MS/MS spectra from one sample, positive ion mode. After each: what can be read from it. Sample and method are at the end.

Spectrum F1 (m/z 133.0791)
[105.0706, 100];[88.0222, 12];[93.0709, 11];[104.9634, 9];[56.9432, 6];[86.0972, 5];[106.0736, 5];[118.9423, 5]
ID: Tentative composition C5H13N2S+. Some main peaks are unassigned, so the spectrum may be mixed. Retention 665 s. CE 30.

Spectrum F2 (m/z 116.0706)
[84.9604, 100];[70.0662, 76] <C4H8N+>;[88.0761, 40] <C4H10NO+>;[116.0707, 39] <C5H10NO2+ (precursor)>;[57.0709, 35] <C4H9+>;[72.0452, 29] <C3H6NO+>;[84.0452, 28] <C4H6NO+>;[56.0502, 15] <C3H6N+>;[71.0863, 11];[85.0653, 9]
ID: C5H10NO2+; most likely C5H9NO2 as [M+H]+. No structure assigned. (p = 0.74). Retention 665 s. CE 30.

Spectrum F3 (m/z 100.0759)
[100.0760, 100] <C5H10NO+ (precursor)>;[83.0862, 10];[55.0552, 8] <C4H7+>;[58.0294, 4] <C2H4NO+>;[72.0452, 2] <C3H6NO+>;[69.0342, 2] <C4H5O+>;[82.0656, 1] <C5H8N+>;[56.0502, 1] <C3H6N+>;[71.9258, 1];[71.0499, 1] <C4H7O+>
ID: Tentative composition C5H10NO+. (p = 0.85). Retention 665 s. CE 30.

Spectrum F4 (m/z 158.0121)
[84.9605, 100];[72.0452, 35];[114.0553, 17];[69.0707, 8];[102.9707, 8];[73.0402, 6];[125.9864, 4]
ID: No confident match or formula. Retention 665 s. CE 30.

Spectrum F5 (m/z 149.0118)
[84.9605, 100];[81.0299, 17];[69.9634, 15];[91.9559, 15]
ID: Reads as inorganic or metal-containing ion. (p = 0.65). Retention 666 s. CE 30.

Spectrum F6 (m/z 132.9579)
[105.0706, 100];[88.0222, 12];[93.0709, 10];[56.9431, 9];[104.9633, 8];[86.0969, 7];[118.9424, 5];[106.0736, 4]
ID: Unknown. The spectrum may be mixed. Retention 666 s. CE 30.

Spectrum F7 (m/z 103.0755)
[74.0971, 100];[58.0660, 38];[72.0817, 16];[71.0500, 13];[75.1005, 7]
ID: Tentative composition C5H11O2+. Retention 667 s. CE 30.

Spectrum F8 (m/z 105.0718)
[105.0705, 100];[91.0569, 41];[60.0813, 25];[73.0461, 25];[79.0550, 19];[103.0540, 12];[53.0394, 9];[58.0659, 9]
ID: Losses from the precursor: CH4O to 73.0461. Fragments with one fitting formula: 79.0550 C6H7+, 53.0394 C4H5+. Retention 667 s. CE 30.

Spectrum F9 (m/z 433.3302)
[71.0863, 100] <C5H11+>;[149.0231, 82] <C8H5O3+>;[85.1017, 70] <C6H13+>;[57.0709, 51] <C4H9+>;[89.0605, 13];[123.0803, 10] <C8H11O+>;[88.0762, 8];[133.0865, 6];[111.0810, 5] <C7H11O+>;[208.1798, 5]
ID: C27H45O4+; most likely C27H44O4 as [M+H]+. No structure assigned. Likely class: Benzene and substituted derivatives. (p = 0.91). Retention 668 s. CE 30.
Chance of each structure for C27H44O4 [M+H]+: 14% CC(C)CCCCCCCOC(=O)c1ccccc1C(=O)OCCCCCCC(C)C; 9% 2-O-decyl 1-O-nonyl benzene-1,2-dicarboxylate, CCCCCCCCCCOC(=O)c1ccccc1C(=O)OCCCCCCCCC; 77% other

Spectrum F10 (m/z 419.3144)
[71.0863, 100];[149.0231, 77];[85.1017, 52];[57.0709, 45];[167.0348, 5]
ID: Fragments with one fitting formula: 85.1017 C6H13+, 71.0863 C5H11+. Retention 668 s. CE 30.

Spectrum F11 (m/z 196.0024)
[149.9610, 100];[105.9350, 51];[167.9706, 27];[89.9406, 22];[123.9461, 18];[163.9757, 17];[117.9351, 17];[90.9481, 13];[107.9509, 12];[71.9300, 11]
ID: Reads as inorganic or metal-containing ion. (p = 0.80). Retention 669 s. CE 30.

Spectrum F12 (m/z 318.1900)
[97.0654, 100] <C6H9O+>;[88.0762, 73] <C4H10NO+>;[99.0443, 70] <C5H7O2+>;[137.0355, 56];[58.0664, 53];[177.1289, 45] <C12H17O+>;[101.0603, 44] <C5H9O2+>;[149.1337, 43] <C11H17+>;[115.0764, 39] <C6H11O2+>;[237.7662, 39]
ID: Tentative composition C15H28NO6+. This scan alone may not settle the call. (p = 0.77). Retention 670 s. CE 30.

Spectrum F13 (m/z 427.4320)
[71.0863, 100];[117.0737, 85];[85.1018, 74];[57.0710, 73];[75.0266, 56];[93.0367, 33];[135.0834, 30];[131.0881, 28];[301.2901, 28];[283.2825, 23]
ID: Fragments with one fitting formula: 85.1018 C6H13+, 71.0863 C5H11+. Retention 671 s. CE 30.

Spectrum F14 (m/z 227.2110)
[73.0403, 100] <C2H5N2O+>;[227.2123, 47] <C13H27N2O+ (precursor)>;[109.1014, 24] <C8H13+>;[95.0863, 22] <C7H11+>;[123.0803, 22] <C8H11O+>;[90.9769, 20];[69.0707, 19] <C5H9+>;[83.0862, 18] <C6H11+>;[111.1165, 18] <C8H15+>;[121.1011, 16] <C9H13+>
ID: Tentative composition C13H27N2O+. (p = 0.63). Retention 671 s. CE 30.

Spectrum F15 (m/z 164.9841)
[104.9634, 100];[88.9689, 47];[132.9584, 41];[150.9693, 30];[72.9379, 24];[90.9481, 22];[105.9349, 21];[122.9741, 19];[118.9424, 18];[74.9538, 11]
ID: Reads as inorganic or metal-containing ion. (p = 0.80). Retention 671 s. CE 30.

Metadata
Source: Homo sapiens
Instrument: Agilent 6545 QTOF
Strain: MDA-MB-231
Extract: 80% methanol
Genotype: KDM2B knockdown (shKDM2B)
Material: breast cancer cells
Sample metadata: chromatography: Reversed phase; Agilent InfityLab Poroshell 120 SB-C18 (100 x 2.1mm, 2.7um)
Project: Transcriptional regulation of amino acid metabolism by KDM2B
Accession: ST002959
